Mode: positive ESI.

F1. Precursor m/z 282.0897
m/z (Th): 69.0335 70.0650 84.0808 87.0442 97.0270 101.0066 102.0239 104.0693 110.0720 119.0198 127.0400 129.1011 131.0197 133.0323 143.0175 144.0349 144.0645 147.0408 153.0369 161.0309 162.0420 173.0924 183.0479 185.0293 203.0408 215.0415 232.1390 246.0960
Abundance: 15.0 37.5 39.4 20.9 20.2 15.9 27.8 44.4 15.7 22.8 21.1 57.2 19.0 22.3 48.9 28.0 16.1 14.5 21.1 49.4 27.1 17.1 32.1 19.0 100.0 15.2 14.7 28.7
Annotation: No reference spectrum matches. No formula scored well. Mass differences fit C6H12O6 to 102.0239. Small ions: 144.0645 C6H10NO3+, 104.0693 C4H10NO2+, 87.0442 C4H7O2+, 84.0808 C5H10N+, 70.0650 C4H8N+. Commonly read as 84.0808 (lysine or pipecolate immonium), 70.0650 (proline immonium), though other structures fit. Retention 48 s.

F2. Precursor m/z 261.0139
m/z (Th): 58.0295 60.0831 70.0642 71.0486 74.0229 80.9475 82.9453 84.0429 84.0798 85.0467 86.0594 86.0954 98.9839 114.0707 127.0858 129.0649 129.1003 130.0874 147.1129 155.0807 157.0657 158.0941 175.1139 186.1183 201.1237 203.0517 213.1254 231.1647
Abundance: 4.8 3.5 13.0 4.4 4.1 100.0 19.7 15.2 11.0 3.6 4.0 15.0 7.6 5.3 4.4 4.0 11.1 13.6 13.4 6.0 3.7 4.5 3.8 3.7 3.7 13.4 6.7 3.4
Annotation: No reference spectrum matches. No formula scored well. Mass differences fit C6H12O6 to 80.9475. Retention 50 s.

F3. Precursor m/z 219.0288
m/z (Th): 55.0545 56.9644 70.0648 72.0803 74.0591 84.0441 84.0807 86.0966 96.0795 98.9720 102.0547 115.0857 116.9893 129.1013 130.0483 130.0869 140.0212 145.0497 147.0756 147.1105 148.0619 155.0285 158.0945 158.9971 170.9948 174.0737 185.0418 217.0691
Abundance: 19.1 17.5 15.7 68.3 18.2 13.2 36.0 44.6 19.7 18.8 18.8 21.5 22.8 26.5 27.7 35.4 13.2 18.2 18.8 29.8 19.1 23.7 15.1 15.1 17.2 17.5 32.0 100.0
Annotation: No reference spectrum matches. No formula scored well. Small ions: 102.0547 C4H8NO2+, 84.0441 C4H6NO+, 74.0591 C3H8NO+, 70.0648 C4H8N+. Commonly read as 70.0648 (proline immonium), though other structures fit. Retention 50 s.

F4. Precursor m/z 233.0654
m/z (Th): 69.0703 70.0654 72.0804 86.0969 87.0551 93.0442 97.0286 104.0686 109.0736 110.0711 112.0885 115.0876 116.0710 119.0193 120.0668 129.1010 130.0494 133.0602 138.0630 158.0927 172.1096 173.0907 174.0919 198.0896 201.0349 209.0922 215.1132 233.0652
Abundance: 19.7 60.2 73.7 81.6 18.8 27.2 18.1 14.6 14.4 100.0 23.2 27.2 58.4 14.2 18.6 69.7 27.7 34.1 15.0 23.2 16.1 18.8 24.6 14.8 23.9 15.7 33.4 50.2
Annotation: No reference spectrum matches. No formula scored well. Small ions: 130.0494 C5H8NO3+, 97.0286 C5H5O2+, 93.0442 C5H5N2+, 87.0551 C3H7N2O+, 70.0654 C4H8N+, 69.0703 C5H9+. Commonly read as 70.0654 (proline immonium), though other structures fit. Retention 53 s.

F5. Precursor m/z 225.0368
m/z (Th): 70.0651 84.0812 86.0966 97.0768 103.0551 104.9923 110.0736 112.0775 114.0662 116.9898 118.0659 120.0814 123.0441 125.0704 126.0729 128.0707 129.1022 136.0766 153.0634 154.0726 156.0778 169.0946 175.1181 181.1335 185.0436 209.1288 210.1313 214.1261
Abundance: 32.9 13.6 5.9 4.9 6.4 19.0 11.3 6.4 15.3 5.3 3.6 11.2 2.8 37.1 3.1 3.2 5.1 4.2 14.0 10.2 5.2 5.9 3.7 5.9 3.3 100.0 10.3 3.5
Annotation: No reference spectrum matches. No formula scored well. Retention 53 s.

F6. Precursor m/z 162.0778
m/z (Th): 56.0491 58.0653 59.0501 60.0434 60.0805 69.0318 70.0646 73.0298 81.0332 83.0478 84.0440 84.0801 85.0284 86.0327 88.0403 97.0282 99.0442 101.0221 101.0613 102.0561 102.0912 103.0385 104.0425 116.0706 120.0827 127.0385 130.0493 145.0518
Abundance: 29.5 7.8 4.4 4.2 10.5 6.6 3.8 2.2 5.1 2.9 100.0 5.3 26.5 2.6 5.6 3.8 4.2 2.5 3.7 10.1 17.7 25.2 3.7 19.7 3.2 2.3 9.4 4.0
ion: [C3H6N+] [C3H8N+] - [C2H6NO+] [C3H10N+] - - - [C5H5O+ (CH7NO3 lost)] - [C4H6NO+ (C2H6O3 lost)] [C5H10N+ (CH2O4 lost)] [C4H5O2+ (C2H7NO2 lost)] - - - [C5H7O2+ (CH5NO2 lost)] - - - - [C4H7O3+ (C2H5NO lost)] - [C5H10NO2+ (CH2O2 lost)] - - [C5H8NO3+ (CH4O lost)] -
Annotation: [M+H]+ of C6H11NO4; best candidate, uncertain: Glutamic acid gamma methyl ester, COC(=O)CCC(N)C(=O)O. Estimated probability 0.65. Retention 58 s.
Possible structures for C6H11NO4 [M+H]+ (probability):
Glutamic acid gamma methyl ester, COC(=O)CCC(N)C(=O)O (0.65)
methyl glutamate, COC(=O)C(N)CCC(=O)O (0.03)
something else (0.32)

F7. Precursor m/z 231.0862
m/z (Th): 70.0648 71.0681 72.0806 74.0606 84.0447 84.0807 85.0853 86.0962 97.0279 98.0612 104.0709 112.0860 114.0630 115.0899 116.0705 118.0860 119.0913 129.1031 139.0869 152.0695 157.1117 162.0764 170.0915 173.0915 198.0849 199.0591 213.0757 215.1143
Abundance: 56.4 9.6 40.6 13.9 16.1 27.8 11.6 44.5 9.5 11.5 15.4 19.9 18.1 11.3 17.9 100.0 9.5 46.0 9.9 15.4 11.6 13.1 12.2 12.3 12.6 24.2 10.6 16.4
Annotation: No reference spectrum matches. No formula scored well. Small ions: 139.0869 C7H11N2O+, 112.0860 C5H10N3+, 84.0807 C5H10N+, 84.0447 C4H6NO+, 74.0606 C3H8NO+, 72.0806 C4H10N+, 70.0648 C4H8N+. Commonly read as 84.0807 (lysine or pipecolate immonium), 84.0447 (glutamate or glutamine fragment), 70.0648 (proline immonium), though other structures fit. Retention 58 s.

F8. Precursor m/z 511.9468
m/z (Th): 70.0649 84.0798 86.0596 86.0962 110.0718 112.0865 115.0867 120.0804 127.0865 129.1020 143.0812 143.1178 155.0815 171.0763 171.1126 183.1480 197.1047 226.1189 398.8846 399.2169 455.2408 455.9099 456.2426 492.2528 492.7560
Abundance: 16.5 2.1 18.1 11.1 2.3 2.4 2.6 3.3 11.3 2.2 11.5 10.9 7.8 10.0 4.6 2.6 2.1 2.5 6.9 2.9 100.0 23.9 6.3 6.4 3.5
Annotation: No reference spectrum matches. No formula scored well. Small ions: 143.1178 C7H15N2O+, 127.0865 C6H11N2O+, 86.0962 C5H12N+, 86.0596 C4H8NO+, 70.0649 C4H8N+. Commonly read as 70.0649 (proline immonium), though other structures fit. Retention 65 s.

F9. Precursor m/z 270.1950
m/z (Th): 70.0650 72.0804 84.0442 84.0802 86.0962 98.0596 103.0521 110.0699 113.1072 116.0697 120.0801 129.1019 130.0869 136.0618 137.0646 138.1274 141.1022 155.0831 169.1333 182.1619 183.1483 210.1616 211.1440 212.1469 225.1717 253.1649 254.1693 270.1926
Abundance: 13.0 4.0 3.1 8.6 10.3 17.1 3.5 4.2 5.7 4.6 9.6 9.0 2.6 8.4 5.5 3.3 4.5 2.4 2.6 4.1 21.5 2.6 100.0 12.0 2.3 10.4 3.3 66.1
ion: [C4H8N+] - - [C5H10N+] [C5H12N+] [C5H8NO+] - [C5H8N3+] [C6H13N2+] [C5H10NO2+] [C8H10N+] [C6H13N2O+] - [C5H6N5+] - - [C7H13N2O+] - - - [C10H19N2O+ (C2H5N3O lost)] - [C11H19N2O2+ (CH5N3 lost)] - - [C12H21N4O2+ (NH3 lost)] - [C12H24N5O2+ precursor]
Annotation: Tentatively cyclo(L-Leu-Arg), CC(C)CC1NC(=O)C(CCCNC(=N)N)NC1=O or a related isomer (C12H23N5O2, [M+H]+). Estimated probability 0.51. Retention 68 s.
Possible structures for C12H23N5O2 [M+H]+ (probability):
cyclo(L-Leu-Arg), CC(C)CC1NC(=O)C(CCCNC(=N)N)NC1=O (0.44)
CCC(C)C1NC(=O)C(CCCNC(=N)N)NC1=O (in silico) (0.07)
something else (0.49)

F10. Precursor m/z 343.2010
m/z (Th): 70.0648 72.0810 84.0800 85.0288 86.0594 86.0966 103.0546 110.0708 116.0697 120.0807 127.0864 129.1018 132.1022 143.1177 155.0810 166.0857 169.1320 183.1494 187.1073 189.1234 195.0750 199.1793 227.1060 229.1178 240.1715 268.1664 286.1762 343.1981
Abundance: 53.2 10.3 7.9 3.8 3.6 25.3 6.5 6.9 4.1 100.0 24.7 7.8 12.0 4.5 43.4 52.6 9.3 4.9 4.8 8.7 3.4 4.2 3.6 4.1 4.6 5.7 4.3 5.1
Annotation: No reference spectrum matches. Formula candidates: C15H27N4O5+, score 0.20. Small ions: 132.1022 C6H14NO2+, 120.0807 C8H10N+, 103.0546 C8H7+, 86.0966 C5H12N+, 84.0800 C5H10N+, 72.0810 C4H10N+, 70.0648 C4H8N+. Commonly read as 120.0807 (phenylalanine immonium), 86.0966 (leucine or isoleucine immonium), 70.0648 (proline immonium), though other structures fit. Retention 69 s.

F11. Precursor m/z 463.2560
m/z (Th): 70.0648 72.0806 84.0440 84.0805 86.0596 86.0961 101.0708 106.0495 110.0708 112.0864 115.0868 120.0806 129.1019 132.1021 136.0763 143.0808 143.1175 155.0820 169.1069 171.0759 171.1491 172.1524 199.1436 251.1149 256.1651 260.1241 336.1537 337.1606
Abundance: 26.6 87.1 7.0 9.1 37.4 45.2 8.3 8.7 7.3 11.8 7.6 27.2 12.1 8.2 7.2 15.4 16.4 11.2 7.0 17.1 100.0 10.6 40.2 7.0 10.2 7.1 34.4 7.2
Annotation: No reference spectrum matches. No formula scored well. Small ions: 171.1491 C9H19N2O+, 143.0808 C6H11N2O2+, 132.1021 C6H14NO2+, 120.0806 C8H10N+, 115.0868 C5H11N2O+, 106.0495 C3H8NO3+, 101.0708 C4H9N2O+, 86.0961 C5H12N+, 86.0596 C4H8NO+, 84.0805 C5H10N+, 84.0440 C4H6NO+, 72.0806 C4H10N+, 70.0648 C4H8N+. Commonly read as 120.0806 (phenylalanine immonium), 86.0961 (leucine or isoleucine immonium), 70.0648 (proline immonium), though other structures fit. Retention 72 s.

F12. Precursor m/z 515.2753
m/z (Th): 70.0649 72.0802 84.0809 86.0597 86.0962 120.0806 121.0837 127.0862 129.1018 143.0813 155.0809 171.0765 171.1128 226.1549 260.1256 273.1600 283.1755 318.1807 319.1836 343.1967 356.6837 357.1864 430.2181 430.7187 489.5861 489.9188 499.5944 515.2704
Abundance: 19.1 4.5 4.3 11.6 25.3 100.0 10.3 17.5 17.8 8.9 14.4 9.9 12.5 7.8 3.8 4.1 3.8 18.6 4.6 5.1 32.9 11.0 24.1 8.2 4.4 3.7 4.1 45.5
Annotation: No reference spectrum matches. No formula scored well. Small ions: 120.0806 C8H10N+, 86.0962 C5H12N+, 86.0597 C4H8NO+, 70.0649 C4H8N+. Commonly read as 120.0806 (phenylalanine immonium), 86.0962 (leucine or isoleucine immonium), 70.0649 (proline immonium), though other structures fit. Retention 74 s.

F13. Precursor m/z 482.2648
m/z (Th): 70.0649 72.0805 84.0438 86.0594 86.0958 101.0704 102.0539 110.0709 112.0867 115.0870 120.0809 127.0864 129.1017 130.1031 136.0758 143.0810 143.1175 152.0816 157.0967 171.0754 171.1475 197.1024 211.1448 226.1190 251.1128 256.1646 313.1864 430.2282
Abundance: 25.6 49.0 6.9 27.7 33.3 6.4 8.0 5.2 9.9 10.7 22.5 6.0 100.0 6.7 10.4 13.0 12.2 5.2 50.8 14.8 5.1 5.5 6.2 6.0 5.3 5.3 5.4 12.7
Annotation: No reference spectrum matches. No formula scored well. Small ions: 171.0754 C7H11N2O3+, 136.0758 C8H10NO+, 120.0809 C8H10N+, 115.0870 C5H11N2O+, 102.0539 C4H8NO2+, 101.0704 C4H9N2O+, 86.0958 C5H12N+, 86.0594 C4H8NO+, 84.0438 C4H6NO+, 72.0805 C4H10N+, 70.0649 C4H8N+. Commonly read as 120.0809 (phenylalanine immonium), 86.0958 (leucine or isoleucine immonium), 70.0649 (proline immonium), though other structures fit. Retention 76 s.

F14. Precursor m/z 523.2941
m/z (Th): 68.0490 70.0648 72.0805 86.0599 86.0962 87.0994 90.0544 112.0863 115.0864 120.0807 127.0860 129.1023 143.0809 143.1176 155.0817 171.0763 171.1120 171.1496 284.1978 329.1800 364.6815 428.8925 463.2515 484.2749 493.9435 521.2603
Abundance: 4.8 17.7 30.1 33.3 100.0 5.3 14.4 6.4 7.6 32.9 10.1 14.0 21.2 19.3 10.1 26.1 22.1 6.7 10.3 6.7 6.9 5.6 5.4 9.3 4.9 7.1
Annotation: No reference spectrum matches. No formula scored well. Small ions: 171.1496 C9H19N2O+, 129.1023 C6H13N2O+, 120.0807 C8H10N+, 115.0864 C5H11N2O+, 90.0544 C3H8NO2+, 86.0962 C5H12N+, 86.0599 C4H8NO+, 72.0805 C4H10N+, 70.0648 C4H8N+. Commonly read as 120.0807 (phenylalanine immonium), 86.0962 (leucine or isoleucine immonium), 70.0648 (proline immonium), though other structures fit. Retention 77 s.

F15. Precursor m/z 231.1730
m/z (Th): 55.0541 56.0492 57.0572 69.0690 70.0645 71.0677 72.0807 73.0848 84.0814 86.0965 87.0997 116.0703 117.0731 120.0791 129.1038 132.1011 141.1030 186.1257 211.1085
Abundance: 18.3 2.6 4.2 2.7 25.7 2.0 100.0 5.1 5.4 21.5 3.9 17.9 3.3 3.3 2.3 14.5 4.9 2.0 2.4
ion: [C4H7+] - - - [C4H8N+] - [C4H10N+] - [C5H10N+] [C5H12N+] - [C5H10NO2+] - - - [C6H14NO2+ (C5H9NO lost)] - - -
Annotation: Likely formula C11H22N2O3 ([M+H]+, ion C11H23N2O3+). A better scan would help confirm this. Estimated probability 0.86. Retention 77 s.

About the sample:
Instrument: Xevo G2 Q-Tof
Sample: run type: medium control
Dataset: Stachybotrys at
Repository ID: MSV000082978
